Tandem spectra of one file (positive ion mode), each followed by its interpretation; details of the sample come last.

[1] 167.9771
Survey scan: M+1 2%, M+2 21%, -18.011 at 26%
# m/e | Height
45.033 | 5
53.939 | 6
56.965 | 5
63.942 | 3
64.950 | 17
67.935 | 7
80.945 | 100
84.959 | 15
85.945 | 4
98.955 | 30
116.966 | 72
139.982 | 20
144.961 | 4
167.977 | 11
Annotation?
Likely inorganic or metal-containing ion. Retention 5.9 min. CE 35.

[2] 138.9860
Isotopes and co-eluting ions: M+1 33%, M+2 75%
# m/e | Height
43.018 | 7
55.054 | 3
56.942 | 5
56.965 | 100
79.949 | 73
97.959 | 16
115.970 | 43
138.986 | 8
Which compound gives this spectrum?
Likely inorganic or metal-containing ion. Retention 5.9 min. CE 35.

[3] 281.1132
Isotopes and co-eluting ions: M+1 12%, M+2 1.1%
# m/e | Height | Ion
46.065 | 15 | C2H8N+
88.039 | 48 | C3H6NO2+ loss of C10H11NO3
89.042 | 14 | 
91.054 | 10 | C7H7+ loss of C6H10N2O5
92.057 | 12 | 
103.054 | 9 | C8H7+ loss of C5H10N2O5
120.080 | 71 | C8H10N+ loss of C5H7NO5
121.084 | 100 | 
128.900 | 9 | 
134.096 | 23 | C9H12N+ loss of C4H5NO5
166.086 | 17 | C9H12NO2+ loss of C4H5NO3
167.089 | 24 | 
201.074 | 12 | 
236.110 | 11 | 
What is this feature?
Ion formula C13H17N2O5+; adduct and structure open. Retention 5.9 min. CE 35.

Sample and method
Sample origin: Homo sapiens
Instrument: Thermo Orbitrap Fusion Lumos Tribrid
Time: day 28 after CAR T infusion
Clinical group: leukemia, long-term responder to CD19 CAR T therapy
Treatment: CD19 CAR T cell therapy
Method: reversed-phase positive
Material: bone marrow serum
Sample: sample source: Bone marrow serum
Dataset: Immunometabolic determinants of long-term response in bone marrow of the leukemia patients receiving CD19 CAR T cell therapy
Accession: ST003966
